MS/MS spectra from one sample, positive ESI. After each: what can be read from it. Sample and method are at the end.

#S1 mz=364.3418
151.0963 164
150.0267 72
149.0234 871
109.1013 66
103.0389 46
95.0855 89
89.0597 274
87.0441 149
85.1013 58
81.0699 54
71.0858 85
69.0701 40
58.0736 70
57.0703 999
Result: C20H46NO4+; most likely C20H42O4 as [M+NH4]+. No structure assigned. Retention time: 2.7 min.
Peak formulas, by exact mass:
  57.0703 C4H9+
  69.0701 C5H9+
  71.0858 C5H11+
  81.0699 C6H9+
  85.1013 C6H13+
  87.0441 C4H7O2+
  95.0855 C7H11+
  103.0389 C4H7O3+
  109.1013 C8H13+
  151.0963 C6H15O4+
Chance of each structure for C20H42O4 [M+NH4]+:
  2-[2-(2-tetradecoxyethoxy)ethoxy]ethanol, CCCCCCCCCCCCCCOCCOCCOCCO: 48%
  2-[2-(2-tetradecan-2-yloxyethoxy)ethoxy]ethanol, CCCCCCCCCCCCC(C)OCCOCCOCCO: 4%
  not listed: 48%

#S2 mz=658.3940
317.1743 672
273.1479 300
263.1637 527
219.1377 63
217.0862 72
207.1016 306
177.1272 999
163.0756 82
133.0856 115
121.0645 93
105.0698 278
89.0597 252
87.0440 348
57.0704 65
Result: Tentative composition C37H56NO9+. Retention time: 2.7 min.
Peak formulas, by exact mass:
  57.0704 C4H9+
  87.0440 C4H7O2+
  105.0698 C8H9+
  121.0645 C8H9O+
  163.0756 C10H11O2+
  177.1272 C12H17O+
  207.1016 C12H15O3+
  217.0862 C13H13O3+
  219.1377 C14H19O2+
  263.1637 C16H23O3+
  273.1479 C17H21O3+
  317.1743 C19H25O4+

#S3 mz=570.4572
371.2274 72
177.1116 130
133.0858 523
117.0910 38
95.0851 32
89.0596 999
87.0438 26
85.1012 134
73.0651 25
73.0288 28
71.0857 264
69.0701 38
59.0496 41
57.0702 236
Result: Tentatively CCCCCCCCCCCCCOCCOCCOCCOCCOCCOCCOCCOCCO or a related isomer (C29H60O9, [M+NH4]+). Class: Organooxygen compounds. Retention time: 2.7 min.
Peak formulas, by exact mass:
  57.0702 C4H9+
  59.0496 C3H7O+
  71.0857 C5H11+
  85.1012 C6H13+
  89.0596 C4H9O2+
  133.0858 C6H13O3+
  177.1116 C8H17O4+
  371.2274 C16H35O9+
Chance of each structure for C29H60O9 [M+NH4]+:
  CCCCCCCCCCCCCOCCOCCOCCOCCOCCOCCOCCOCCO: 41%
  CC(C)CCCCCCCCCCOCCOCCOCCOCCOCCOCCOCCOCCO: 10%
  not listed: 49%

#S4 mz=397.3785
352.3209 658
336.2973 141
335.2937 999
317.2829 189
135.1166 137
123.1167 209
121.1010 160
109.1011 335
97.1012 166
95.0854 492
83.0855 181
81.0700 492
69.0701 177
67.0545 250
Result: Mass differences fit C2H7N to 352.3209. Candidate ion formulas, none certain: C24H49N2O2+, score 0.13. Retention time: 2.7 min.

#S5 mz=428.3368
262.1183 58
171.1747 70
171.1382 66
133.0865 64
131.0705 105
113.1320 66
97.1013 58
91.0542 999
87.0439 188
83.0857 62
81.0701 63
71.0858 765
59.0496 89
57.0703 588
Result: C24H46NO5+; most likely C24H42O5 as [M+NH4]+. No structure assigned. Retention time: 2.7 min.
Peak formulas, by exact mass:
  57.0703 C4H9+
  59.0496 C3H7O+
  71.0858 C5H11+
  81.0701 C6H9+
  83.0857 C6H11+
  87.0439 C4H7O2+
  91.0542 C7H7+
  97.1013 C7H13+
  113.1320 C8H17+
  131.0705 C6H11O3+
  171.1382 C10H19O2+
  171.1747 C11H23O+

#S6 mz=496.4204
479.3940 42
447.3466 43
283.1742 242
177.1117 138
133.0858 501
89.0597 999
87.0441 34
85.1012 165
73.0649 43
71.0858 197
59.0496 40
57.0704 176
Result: Tentatively 3,6,9,12,15,18-Hexaoxadotriacontan-1-ol, CCCCCCCCCCCCCCOCCOCCOCCOCCOCCOCCO or a related isomer (C26H54O7, [M+NH4]+). Class: Organooxygen compounds. Retention time: 2.8 min.
Peak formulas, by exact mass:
  57.0704 C4H9+
  71.0858 C5H11+
  73.0649 C4H9O+
  85.1012 C6H13+
  283.1742 C12H27O7+
  479.3940 C26H55O7+ (loss of NH3)
Chance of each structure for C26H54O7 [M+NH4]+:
  3,6,9,12,15,18-Hexaoxadotriacontan-1-ol, CCCCCCCCCCCCCCOCCOCCOCCOCCOCCOCCO: 59%
  not listed: 41%

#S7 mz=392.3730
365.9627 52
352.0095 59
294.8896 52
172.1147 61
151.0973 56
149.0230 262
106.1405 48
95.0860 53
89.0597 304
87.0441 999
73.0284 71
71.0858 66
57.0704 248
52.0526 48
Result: No annotation. Retention time: 2.8 min.

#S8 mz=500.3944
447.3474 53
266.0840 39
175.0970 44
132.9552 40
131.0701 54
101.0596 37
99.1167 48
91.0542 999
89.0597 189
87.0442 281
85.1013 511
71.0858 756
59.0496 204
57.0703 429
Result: Tentative composition C28H54NO6+. This spectrum alone may not be enough to confirm it. Retention time: 2.8 min.
Peak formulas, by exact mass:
  57.0703 C4H9+
  59.0496 C3H7O+
  71.0858 C5H11+
  85.1013 C6H13+
  87.0442 C4H7O2+
  91.0542 C7H7+
  99.1167 C7H15+
  131.0701 C6H11O3+
  175.0970 C8H15O4+
  447.3474 C28H47O4+ (loss of 2 H2O + NH3)

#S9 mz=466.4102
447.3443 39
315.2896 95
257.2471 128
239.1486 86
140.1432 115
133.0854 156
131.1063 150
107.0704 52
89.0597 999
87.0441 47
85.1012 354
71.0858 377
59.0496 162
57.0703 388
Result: Tentatively CCCCCCCCCCCCCCCOCCOCCOCCOCCOCCO or a related isomer (C25H52O6, [M+NH4]+). Class: Organooxygen compounds. Retention time: 2.8 min.
Peak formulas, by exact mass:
  57.0703 C4H9+
  59.0496 C3H7O+
  71.0858 C5H11+
  85.1012 C6H13+
  87.0441 C4H7O2+
  107.0704 C4H11O3+
  131.1063 C7H15O2+
  239.1486 C10H23O6+
Chance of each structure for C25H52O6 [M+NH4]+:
  CCCCCCCCCCCCCCCOCCOCCOCCOCCOCCO: 12%
  CCCCCCCCCCCCCOCC(C)OCC(C)OCCOCCOCCO: 5%
  not listed: 83%

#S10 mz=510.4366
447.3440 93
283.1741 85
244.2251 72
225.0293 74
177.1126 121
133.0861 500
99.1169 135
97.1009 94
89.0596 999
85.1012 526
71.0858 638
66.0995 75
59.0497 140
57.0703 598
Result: Tentatively CCCCCCCCCCCCCCCOCCOCCOCCOCCOCCOCCO or a related isomer (C27H56O7, [M+NH4]+). Class: Organooxygen compounds. Retention time: 2.8 min.
Peak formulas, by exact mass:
  57.0703 C4H9+
  59.0497 C3H7O+
  71.0858 C5H11+
  85.1012 C6H13+
  97.1009 C7H13+
  99.1169 C7H15+
  283.1741 C12H27O7+
Chance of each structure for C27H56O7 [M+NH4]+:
  CCCCCCCCCCCCCCCOCCOCCOCCOCCOCCOCCO: 63%
  not listed: 37%

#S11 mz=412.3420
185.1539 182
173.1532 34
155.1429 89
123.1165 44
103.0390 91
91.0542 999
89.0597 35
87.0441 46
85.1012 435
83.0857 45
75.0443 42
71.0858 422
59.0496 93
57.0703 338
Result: C24H46NO4+; most likely C24H42O4 as [M+NH4]+. No structure assigned. Retention time: 2.8 min.
Peak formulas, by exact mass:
  57.0703 C4H9+
  59.0496 C3H7O+
  71.0858 C5H11+
  75.0443 C3H7O2+
  83.0857 C6H11+
  85.1012 C6H13+
  87.0441 C4H7O2+
  91.0542 C7H7+
  103.0390 C4H7O3+
  123.1165 C9H15+
  155.1429 C10H19O+
  185.1539 C11H21O2+

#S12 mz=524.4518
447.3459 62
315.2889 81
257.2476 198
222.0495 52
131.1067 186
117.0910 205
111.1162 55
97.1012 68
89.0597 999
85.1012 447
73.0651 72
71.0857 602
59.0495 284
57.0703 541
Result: C28H62NO7+; most likely C28H58O7 as [M+NH4]+. No structure assigned. Retention time: 2.9 min.
Peak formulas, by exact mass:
  57.0703 C4H9+
  59.0495 C3H7O+
  71.0857 C5H11+
  73.0651 C4H9O+
  85.1012 C6H13+
  97.1012 C7H13+
  111.1162 C8H15+
  117.0910 C6H13O2+
  131.1067 C7H15O2+
  257.2476 C16H33O2+
Chance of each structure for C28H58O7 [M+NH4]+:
  CCCCCCCCCCCCOCC(C)OCC(C)OCC(C)OCC(C)OCCOCCO: 16%
  not listed: 84%

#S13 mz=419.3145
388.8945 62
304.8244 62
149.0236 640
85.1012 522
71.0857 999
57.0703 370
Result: Candidate ion formulas, none certain: C26H43O4+, score 0.82. Top candidate: [M+H]+ of C26H42O4. If C26H43O4+: fragments: 149.0236 C8H5O3+, 85.1012 C6H13+, 71.0857 C5H11+, 57.0703 C4H9+. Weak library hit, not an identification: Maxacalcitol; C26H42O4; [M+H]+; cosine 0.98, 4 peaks. Retention time: 3.0 min.

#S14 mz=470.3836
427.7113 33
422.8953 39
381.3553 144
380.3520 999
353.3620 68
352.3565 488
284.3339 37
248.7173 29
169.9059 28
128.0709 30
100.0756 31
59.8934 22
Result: Tentative composition C27H52NO5+. Retention time: 3.0 min.
Peak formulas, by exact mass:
  352.3565 C23H46NO+
  380.3520 C24H46NO2+ (loss of C3H6O3)
Chance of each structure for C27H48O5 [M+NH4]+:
  5beta-Bufol, CC(CCCC(C)(O)CO)C1CCC2C3C(O)CC4CC(O)CCC4(C)C3CC(O)C12C: 14%
  5b-Cholestane-3a,7a,12a,23R,25-pentol, CC(CC(O)CC(C)(C)O)C1CCC2C3C(O)CC4CC(O)CCC4(C)C3CC(O)C12C: 8%
  Latimerol, CC(CCCC(CO)CO)C1CCC2C3C(O)CC4CC(O)CCC4(C)C3CC(O)C12C: 5%
  5b-Cholestane-3a,7a,12a,24,25-pentol, CC(CCC(O)C(C)(C)O)C1CCC2C3C(O)CC4CC(O)CCC4(C)C3CC(O)C12C: 4%
  not listed: 69%

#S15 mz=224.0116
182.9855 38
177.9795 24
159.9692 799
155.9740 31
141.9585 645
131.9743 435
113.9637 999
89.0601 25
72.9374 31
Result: Reads as inorganic or metal-containing ion. Retention time: 3.3 min.

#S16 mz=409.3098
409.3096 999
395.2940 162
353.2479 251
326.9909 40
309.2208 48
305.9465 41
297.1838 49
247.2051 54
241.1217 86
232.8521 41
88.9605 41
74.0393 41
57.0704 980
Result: C28H41O2+; most likely C28H40O2 as [M+H]+. No structure assigned. Retention time: 3.3 min.
Peak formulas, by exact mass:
  57.0704 C4H9+
  241.1217 C16H17O2+
  247.2051 C17H27O+
  297.1838 C20H25O2+
  309.2208 C22H29O+
  353.2479 C24H33O2+ (loss of C4H8)
  395.2940 C27H39O2+ (loss of CH2)
  409.3096 C28H41O2+ (precursor)
Chance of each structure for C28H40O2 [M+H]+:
  CC(C)(C)C1=CC(=C2C=C(C(C)(C)C)C(=O)C(C(C)(C)C)=C2)C=C(C(C)(C)C)C1=O: 48%
  CC(C)(C)C1=CC(=C2C=C(C(C)(C)C)C=C(C(C)(C)C)C2=O)C(=O)C(C(C)(C)C)=C1: 8%
  CC(C)(C)C1=CC(=O)C=C(C(C)(C)C)C1=C1C(C(C)(C)C)=CC(=O)C=C1C(C)(C)C: 5%
  CC(C)(C)C1=CC(=C2C=C(C(C)(C)C)C(=O)C(C(C)(C)C)=C2)C(=O)C(C(C)(C)C)=C1: 5%
  CC(C)CC1=CC(=C2C=C(C(C)(C)C)C(=O)C(C(C)(C)C)=C2)C=C(CC(C)C)C1=O: 4%
  not listed: 30%

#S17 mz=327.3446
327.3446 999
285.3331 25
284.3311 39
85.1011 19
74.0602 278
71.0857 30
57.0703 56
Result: Unassigned. Retention time: 3.4 min.

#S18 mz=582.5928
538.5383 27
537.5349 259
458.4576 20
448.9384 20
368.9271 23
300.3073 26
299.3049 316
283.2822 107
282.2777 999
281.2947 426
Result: [M+NH4]+ of C36H72N2O2; probably N-[2-(hexadecanoylamino)ethyl]octadecanamide, CCCCCCCCCCCCCCCCCC(=O)NCCNC(=O)CCCCCCCCCCCCCCC or a near isomer. Retention time: 4.5 min.
Peak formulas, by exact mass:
  281.2947 C18H37N2+
  282.2777 C18H36NO+
  299.3049 C18H39N2O+
  537.5349 C34H69N2O2+ (loss of C2H7N)
Chance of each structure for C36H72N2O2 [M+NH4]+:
  N-[2-(hexadecanoylamino)ethyl]octadecanamide, CCCCCCCCCCCCCCCCCC(=O)NCCNC(=O)CCCCCCCCCCCCCCC: 71%
  not listed: 29%

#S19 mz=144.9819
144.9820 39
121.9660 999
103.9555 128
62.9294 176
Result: Reads as inorganic or metal-containing ion. Retention time: 4.7 min.

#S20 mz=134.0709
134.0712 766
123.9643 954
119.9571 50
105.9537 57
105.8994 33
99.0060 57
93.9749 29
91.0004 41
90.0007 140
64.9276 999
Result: Ion formula C7H8N3+; adduct and structure open. Much of the strong signal is not assigned to this ion. Retention time: 5.3 min.

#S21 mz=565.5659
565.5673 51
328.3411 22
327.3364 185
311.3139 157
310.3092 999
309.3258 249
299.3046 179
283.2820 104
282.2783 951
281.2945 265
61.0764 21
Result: Tentatively N-[2-(hexadecanoylamino)ethyl]octadecanamide, CCCCCCCCCCCCCCCCCC(=O)NCCNC(=O)CCCCCCCCCCCCCCC or a related isomer (C36H72N2O2, [M+H]+). Class: Fatty Acyls. Retention time: 5.6 min.
Peak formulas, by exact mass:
  281.2945 C18H37N2+
  282.2783 C18H36NO+
  299.3046 C18H39N2O+
  309.3258 C20H41N2+
  310.3092 C20H40NO+
  327.3364 C20H43N2O+
  565.5673 C36H73N2O2+ (precursor)
Chance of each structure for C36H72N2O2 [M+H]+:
  N-[2-(hexadecanoylamino)ethyl]octadecanamide, CCCCCCCCCCCCCCCCCC(=O)NCCNC(=O)CCCCCCCCCCCCCCC: 43%
  not listed: 57%

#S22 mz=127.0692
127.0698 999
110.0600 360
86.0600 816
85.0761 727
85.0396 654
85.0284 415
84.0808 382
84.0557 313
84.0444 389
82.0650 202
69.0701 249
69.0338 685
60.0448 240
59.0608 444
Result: No confident match or formula. Retention time: 5.7 min.

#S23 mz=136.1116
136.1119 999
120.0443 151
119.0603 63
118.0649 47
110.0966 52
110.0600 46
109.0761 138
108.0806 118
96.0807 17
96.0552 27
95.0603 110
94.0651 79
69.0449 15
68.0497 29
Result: Ion formula C9H14N+; adduct and structure open. Retention time: 5.7 min.

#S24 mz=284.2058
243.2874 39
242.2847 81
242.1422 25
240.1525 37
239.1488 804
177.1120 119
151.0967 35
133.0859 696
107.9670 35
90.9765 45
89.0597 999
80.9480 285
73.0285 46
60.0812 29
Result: C12H30NO6+; most likely C12H26O6 as [M+NH4]+. No structure assigned. Retention time: 5.8 min.
Peak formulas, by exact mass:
  73.0285 C3H5O2+
  89.0597 C4H9O2+
  133.0859 C6H13O3+
  239.1488 C10H23O6+ (loss of C2H7N)
Chance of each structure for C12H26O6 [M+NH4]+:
  3,6,9,12,15-Pentaoxaheptadecan-1-ol, CCOCCOCCOCCOCCOCCO: 28%
  not listed: 72%

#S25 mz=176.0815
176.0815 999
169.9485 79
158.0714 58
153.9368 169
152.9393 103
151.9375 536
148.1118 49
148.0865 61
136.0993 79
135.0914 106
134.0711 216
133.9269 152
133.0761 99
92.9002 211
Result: Tentative composition C9H10N3O+. Retention time: 5.8 min.

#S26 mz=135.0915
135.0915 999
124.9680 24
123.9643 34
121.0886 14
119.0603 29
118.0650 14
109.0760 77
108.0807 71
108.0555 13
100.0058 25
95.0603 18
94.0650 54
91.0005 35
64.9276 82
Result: Ion formula C8H11N2+; adduct and structure open. Retention time: 5.8 min.
Peak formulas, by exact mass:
  94.0650 C6H8N+ (loss of C2H3N)
  95.0603 C5H7N2+ (loss of C3H4)
  108.0807 C7H10N+ (loss of HCN)
  109.0760 C6H9N2+ (loss of C2H2)
  118.0650 C8H8N+ (loss of NH3)
  119.0603 C7H7N2+ (loss of CH4)
  135.0915 C8H11N2+ (precursor)

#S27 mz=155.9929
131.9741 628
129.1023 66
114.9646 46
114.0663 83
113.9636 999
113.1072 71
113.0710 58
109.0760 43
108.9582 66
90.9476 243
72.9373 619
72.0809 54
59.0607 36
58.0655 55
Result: Reads as inorganic or metal-containing ion. Retention time: 5.8 min.

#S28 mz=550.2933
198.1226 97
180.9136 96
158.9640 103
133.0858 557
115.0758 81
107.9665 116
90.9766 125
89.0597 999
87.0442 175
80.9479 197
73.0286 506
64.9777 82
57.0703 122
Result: Candidate ion formulas, none certain: C24H50NNaO7PS+, score 0.12. Retention time: 5.8 min.

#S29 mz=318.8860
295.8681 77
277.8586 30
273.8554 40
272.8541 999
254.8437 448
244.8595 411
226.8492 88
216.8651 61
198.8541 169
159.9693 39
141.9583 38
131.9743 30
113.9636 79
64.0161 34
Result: Reads as inorganic or metal-containing ion. Retention time: 5.8 min.

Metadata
Instrument: Q Exactive
Sample metadata: method: Kinetex 2.6 um C18; run type: blank
Title: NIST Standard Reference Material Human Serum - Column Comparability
